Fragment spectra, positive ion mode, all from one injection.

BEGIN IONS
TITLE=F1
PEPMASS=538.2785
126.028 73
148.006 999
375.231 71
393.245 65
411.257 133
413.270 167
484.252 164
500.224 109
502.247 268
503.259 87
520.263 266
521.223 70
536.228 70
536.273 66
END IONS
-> Best ion formula, uncertain: C26H45NNaO7S+. Likely class: Steroids and steroid derivatives. It comes off at 4.2 min.

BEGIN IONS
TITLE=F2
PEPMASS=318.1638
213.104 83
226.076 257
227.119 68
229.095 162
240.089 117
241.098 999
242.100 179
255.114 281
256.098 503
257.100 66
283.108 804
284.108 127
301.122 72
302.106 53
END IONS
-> Reads as calcium adduct ion (CaC13H30N2O2S+). It comes off at 3.3 min.

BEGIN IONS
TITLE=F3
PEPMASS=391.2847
107.091 653
133.103 340 C10H13+
147.118 398 C11H15+
161.137 709
175.151 411 C13H19+
189.167 378
201.164 310 C15H21+
203.179 612 C15H23+
215.183 308
255.210 999 C19H27+
257.228 418 C19H29+
295.244 369 C22H31+ (loss of C2H8O4)
355.265 615 C24H35O2+ (loss of 2 H2O)
373.277 330 C24H37O3+ (loss of H2O)
END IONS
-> Ion C24H39O4+, likely [M+H]+ of C24H38O4; structure open. Likely class: Steroids and steroid derivatives. It comes off at 4.8 min.
Possible structures (probability): Haemulcholate, CC(C(O)CC(=O)O)C1CCC2C3C(O)CC4CC(O)CCC4(C)C3CCC12C as [M+H-H2O]+, p=19% | CC(C(O)CC(=O)O)C1CCC2C3C(O)C=C4CCCCC4(C)C3CCC12C as [M+H]+, p=9% | CC12CCC(O)CC1CC(O)C1C2CCC2(C)C1CCC2C1(C)CC1C(=O)O as [M+H]+, p=4% | other, p=68%

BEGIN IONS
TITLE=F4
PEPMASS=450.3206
147.120 164
149.135 210 C11H17+
158.084 204
161.134 232 C12H17+
175.150 247 C13H19+
177.130 231 C12H17O+
189.165 189 C14H21+
201.165 540 C15H21+
215.181 409 C16H23+
321.258 408 C24H33+
339.268 724 C24H35O+
340.269 206
414.300 999 C26H40NO3+ (loss of 2 H2O)
415.299 238
END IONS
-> Likely Glycoursodeoxycholic acid, CC(CCC(=O)NCC(=O)O)C1CCC2C3C(O)CC4CC(O)CCC4(C)C3CCC12C (C26H43NO5, [M+H]+). Likely class: Steroids and steroid derivatives. It comes off at 5.0 min.
Possible structures for C26H43NO5 [M+H]+ (probability): Glycoursodeoxycholic acid, CC(CCC(=O)NCC(=O)O)C1CCC2C3C(O)CC4CC(O)CCC4(C)C3CCC12C, p=84% | glycodeoxycholic acid, CC(CCC(=O)NCC(=O)O)C1CCC2C3CCC4CC(O)CCC4(C)C3CC(O)C12C, p=3% | other, p=13%

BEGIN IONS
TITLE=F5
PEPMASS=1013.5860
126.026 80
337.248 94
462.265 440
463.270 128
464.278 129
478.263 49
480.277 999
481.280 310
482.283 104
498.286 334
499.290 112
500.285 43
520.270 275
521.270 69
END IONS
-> Best ion formula, uncertain: C52H89N2O13S2+. Another ion of the same compound would help confirm this. It comes off at 4.4 min.

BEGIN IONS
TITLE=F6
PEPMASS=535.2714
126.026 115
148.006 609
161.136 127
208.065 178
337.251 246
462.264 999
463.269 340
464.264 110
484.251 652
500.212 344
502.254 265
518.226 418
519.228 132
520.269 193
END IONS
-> Best ion formula, uncertain: C27H44NaO7S+. Another ion of the same compound would help confirm this. It comes off at 3.8 min.

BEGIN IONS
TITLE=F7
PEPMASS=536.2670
140.072 70 C7H10NO2+
147.958 57
148.005 999
148.999 60
149.998 53 C5H5NNaOS+
159.125 52
216.098 54
336.242 51 C16H34NO6+
339.113 53
410.266 52
448.176 55 C21H31NNaO6S+ (loss of C5H12O)
481.259 53 C24H42NaO6S+ (loss of C2HNO)
518.228 78
518.258 110 C26H41NNaO6S+ (loss of H2O)
END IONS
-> Ion C26H43NNaO7S+, likely [M+Na]+ of C26H43NO7S; structure open. A better scan would help confirm this. It comes off at 3.6 min.
Possible structures for C26H43NO7S [M+Na]+ (probability): 7-oxo-taurodeoxycholate, CC(CCC(=O)NCCS(=O)(=O)O)C1CCC2C3C(=O)CC4CC(O)CCC4(C)C3CC(O)C12C, p=19% | other, p=81%

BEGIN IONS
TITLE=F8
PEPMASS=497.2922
126.025 519
147.118 257 C11H15+
175.152 316 C10H23S+
187.148 256 C14H19+
199.152 318 C12H23S+
201.166 951
208.065 312
213.163 329 C16H21+
215.182 608
321.255 246
339.267 442 C24H35O+
381.313 568
399.324 292 C27H43O2+ (loss of H2O4S)
464.281 999
END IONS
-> Composition C27H45O6S+; not identified further. Likely class: Steroids and steroid derivatives. It comes off at 5.0 min.

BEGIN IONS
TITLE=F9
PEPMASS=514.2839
126.024 980 C2H8NO3S+
159.120 384 C9H19S+
208.065 666 C7H14NO4S+
213.167 652
227.142 389 C16H19O+
317.224 380 C24H29+
335.234 999
336.247 430
337.249 458
353.252 647
460.243 603 C22H38NO7S+ (loss of C4H6)
462.267 356
478.258 939
479.267 357
END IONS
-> Tentatively 7-oxo-taurodeoxycholate, CC(CCC(=O)NCCS(=O)(=O)O)C1CCC2C3C(=O)CC4CC(O)CCC4(C)C3CC(O)C12C (C26H43NO7S, [M+H]+). Likely class: Steroids and steroid derivatives. A better scan would help confirm this. It comes off at 4.2 min.
Possible structures for C26H43NO7S [M+H]+ (probability): 7-oxo-taurodeoxycholate, CC(CCC(=O)NCCS(=O)(=O)O)C1CCC2C3C(=O)CC4CC(O)CCC4(C)C3CC(O)C12C, p=65% | other, p=35%

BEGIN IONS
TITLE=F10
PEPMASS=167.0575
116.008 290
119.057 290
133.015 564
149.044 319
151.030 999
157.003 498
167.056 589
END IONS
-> Best ion formula, uncertain: C6H15OS2+. Another ion of the same compound would help confirm this. It comes off at 3.1 min.

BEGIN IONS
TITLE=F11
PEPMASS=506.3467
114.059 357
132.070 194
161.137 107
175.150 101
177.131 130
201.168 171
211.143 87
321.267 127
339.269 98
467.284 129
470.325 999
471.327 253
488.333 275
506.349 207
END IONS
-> Best ion formula, uncertain: C29H48NO6+. It comes off at 4.7 min.

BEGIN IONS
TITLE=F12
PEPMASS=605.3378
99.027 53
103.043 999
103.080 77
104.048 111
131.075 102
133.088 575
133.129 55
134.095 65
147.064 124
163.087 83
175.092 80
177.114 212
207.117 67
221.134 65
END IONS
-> Best ion formula, uncertain: C26H53O15+. It comes off at 3.3 min.

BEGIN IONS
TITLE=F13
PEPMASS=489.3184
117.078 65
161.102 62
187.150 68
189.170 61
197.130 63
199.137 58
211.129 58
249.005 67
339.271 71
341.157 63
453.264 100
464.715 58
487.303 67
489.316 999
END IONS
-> Composition C27H46NaO6+; not identified further. A better scan would help confirm this. It comes off at 5.3 min.

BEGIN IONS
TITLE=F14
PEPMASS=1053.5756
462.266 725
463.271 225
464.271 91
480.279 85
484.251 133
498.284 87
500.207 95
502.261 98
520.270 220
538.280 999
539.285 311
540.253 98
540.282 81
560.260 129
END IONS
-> Composition C52H90N2NaO14S2+; not identified further. Some main peaks are unassigned, so the spectrum may be mixed. It comes off at 3.9 min.

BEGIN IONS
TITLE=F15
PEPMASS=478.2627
126.023 542 C2H8NO3S+
159.118 300 C12H15+
161.100 336 C8H17OS+
175.116 489 C9H19OS+
177.129 336 C12H17O+
199.144 301
201.166 299
208.066 600 C7H14NO4S+
217.159 476 C15H21O+
321.258 256 C24H33+
335.236 543 C24H31O+
339.269 312 C24H35O+
353.249 999
354.252 272
END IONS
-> Ion C26H40NO5S+, likely [M+H-2H2O]+ of C26H43NO7S; structure open. Likely class: Steroids and steroid derivatives. It comes off at 4.9 min.

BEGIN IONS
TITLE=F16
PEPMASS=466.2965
126.025 999
133.103 205 C10H13+
135.117 290 C10H15+
149.136 312
159.119 280
177.129 366 C12H17O+
187.150 203 C14H19+
201.166 213
203.180 186 C15H23+
208.067 344 C7H14NO4S+
215.181 207 C16H23+
323.274 425 C24H35+
341.282 430 C24H37O+
466.292 317
END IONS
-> Composition C26H44NO4S+; not identified further. Likely class: Steroids and steroid derivatives. It comes off at 5.3 min.

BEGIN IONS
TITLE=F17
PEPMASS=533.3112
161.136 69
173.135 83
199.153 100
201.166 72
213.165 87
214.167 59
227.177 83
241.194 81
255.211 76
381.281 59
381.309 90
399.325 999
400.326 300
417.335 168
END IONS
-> Composition C27H49O8S+; not identified further. Some main peaks are unassigned, so the spectrum may be mixed. It comes off at 4.8 min.

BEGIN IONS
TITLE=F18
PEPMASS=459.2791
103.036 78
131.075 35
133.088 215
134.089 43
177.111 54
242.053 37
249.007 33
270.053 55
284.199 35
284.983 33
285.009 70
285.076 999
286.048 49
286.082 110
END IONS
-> Composition C20H43O11+; not identified further. A better scan would help confirm this. Some main peaks are unassigned, so the spectrum may be mixed. It comes off at 3.0 min.

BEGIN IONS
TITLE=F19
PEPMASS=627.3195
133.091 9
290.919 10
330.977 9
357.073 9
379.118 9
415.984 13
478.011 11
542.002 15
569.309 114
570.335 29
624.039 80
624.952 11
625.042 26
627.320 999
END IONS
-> Best ion formula, uncertain: C26H52NaO15+. Another ion of the same compound would help confirm this. It comes off at 3.3 min.

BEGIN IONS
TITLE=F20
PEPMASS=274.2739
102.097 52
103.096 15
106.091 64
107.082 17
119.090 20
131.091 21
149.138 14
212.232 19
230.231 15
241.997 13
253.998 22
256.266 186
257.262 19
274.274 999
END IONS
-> Composition C16H36NO2+; not identified further. A better scan would help confirm this. It comes off at 4.7 min.

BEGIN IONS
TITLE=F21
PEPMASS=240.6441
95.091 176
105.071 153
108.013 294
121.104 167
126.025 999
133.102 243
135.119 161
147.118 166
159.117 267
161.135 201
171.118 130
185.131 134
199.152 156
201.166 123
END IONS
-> No annotation. It comes off at 4.3 min.

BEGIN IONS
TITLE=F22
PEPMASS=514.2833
126.025 999
157.106 122 C9H17S+
159.118 174 C12H15+
171.120 126 C10H19S+
175.113 169 C12H15O+
197.133 184 C15H17+
199.148 140 C15H19+
208.068 227
317.222 163
335.236 474 C24H31O+
353.245 355 C24H33O2+
371.256 180
460.248 158
478.263 207 C26H40NO5S+ (loss of 2 H2O)
END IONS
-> Ion C26H44NO7S+, likely [M+H]+ of C26H43NO7S; structure open. Likely class: Steroids and steroid derivatives. It comes off at 3.6 min.
Possible structures for C26H43NO7S [M+H]+ (probability): 7-oxo-taurodeoxycholate, CC(CCC(=O)NCCS(=O)(=O)O)C1CCC2C3C(=O)CC4CC(O)CCC4(C)C3CC(O)C12C, p=11% | CC(CCC(=O)NCCS(=O)(=O)O)C1CCC2C3C(=O)C(O)C4CC(O)CCC4(C)C3CCC12C (in silico), p=6% | other, p=83%

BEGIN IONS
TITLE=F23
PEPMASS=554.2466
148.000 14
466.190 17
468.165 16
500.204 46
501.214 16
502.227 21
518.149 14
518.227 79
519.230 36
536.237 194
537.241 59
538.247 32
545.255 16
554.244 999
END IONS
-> Losses from the precursor: H2O to 536.237, 2 H2O to 518.227. Ranked ion formulas (unconfirmed): C23H40NO14+ (75% of fragment height). If right, neutral C23H39NO14, [M+H]+. Under C23H40NO14+: peaks explained: 536.237 C23H38NO13+, 518.227 C23H36NO12+, 500.204 C19H34NO14+, 466.190 C19H32NO12+. It comes off at 3.7 min.

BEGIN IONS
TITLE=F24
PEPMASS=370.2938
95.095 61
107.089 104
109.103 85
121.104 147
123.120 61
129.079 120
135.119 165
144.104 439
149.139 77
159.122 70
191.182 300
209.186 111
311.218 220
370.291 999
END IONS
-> Low-mass fragments fit 149.139 C5H17N4O+, 144.104 C7H14NO2+, 135.119 C10H15+, 109.103 C8H13+. It comes off at 5.2 min.

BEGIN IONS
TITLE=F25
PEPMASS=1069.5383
462.267 999
463.257 322
464.266 130
480.270 146
500.214 425
518.229 260
538.283 279
539.288 126
961.374 131
961.484 379
962.484 315
963.477 174
998.509 133 C49H85KNO13S2+ (loss of C3H5NO)
1015.514 211 C52H84KN2O11S2+ (loss of 3 H2O)
END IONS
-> Best ion formula, uncertain: C52H90KN2O14S2+. Another ion of the same compound would help confirm this. It comes off at 3.9 min.

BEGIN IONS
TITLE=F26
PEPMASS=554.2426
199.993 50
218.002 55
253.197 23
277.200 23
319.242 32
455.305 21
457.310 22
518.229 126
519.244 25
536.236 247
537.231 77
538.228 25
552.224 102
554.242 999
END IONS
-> Losses from the precursor: H2O to 536.236, 2 H2O to 518.229. It comes off at 4.3 min.

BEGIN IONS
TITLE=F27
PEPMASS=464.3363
147.118 169 C11H15+
161.135 287 C12H17+
172.100 372
175.149 217 C13H19+
185.133 145 C14H17+
189.166 165 C14H21+
201.164 416 C15H21+
213.169 160
215.179 312 C16H23+
252.158 160 C14H22NO3+
321.255 242
339.268 392 C24H35O+
428.315 999 C27H42NO3+ (loss of 2 H2O)
429.320 247
END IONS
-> Tentatively Ala-DCA, CC(NC(=O)CCC(C)C1CCC2C3CCC4CC(O)CCC4(C)C3CC(O)C12C)C(=O)O or a related isomer (C27H45NO5, [M+H]+). Likely class: Steroids and steroid derivatives. It comes off at 5.0 min.

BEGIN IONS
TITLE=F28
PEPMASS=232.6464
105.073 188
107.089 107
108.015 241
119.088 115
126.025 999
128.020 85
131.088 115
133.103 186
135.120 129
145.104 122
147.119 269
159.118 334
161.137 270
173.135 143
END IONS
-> Not annotated. It comes off at 4.5 min.

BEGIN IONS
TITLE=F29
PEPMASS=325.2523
105.075 174
133.104 166
145.102 112 C11H13+
147.118 129 C11H15+
157.105 139
159.119 114 C12H15+
161.133 258 C12H17+
171.119 91 C13H15+
173.136 165
199.148 163 C15H19+
199.994 97
213.167 91
253.195 999 C19H25+ (loss of C4H8O)
254.200 186
END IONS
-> Best ion formula, uncertain: C23H33O+. It comes off at 4.1 min.
Possible structures for C23H32O [M+H]+ (probability): C=CC1CC2=CCC3C4CCC(=O)C4(C)CCC3C2(C)CC1C=C, p=15% | C=CC1CCC2(C)C(=CCC3C4CCC(=O)C4(C)CCC32)C1C=C, p=8% | other, p=77%

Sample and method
Source given for the study: animalia
MS platform: maXis
Preparation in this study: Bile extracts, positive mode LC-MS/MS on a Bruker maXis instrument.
Sample: method: positive mode LC-MS/MS, maXis; material: bile
Dataset: Bile Extracts from over 1600 animals Positive mode
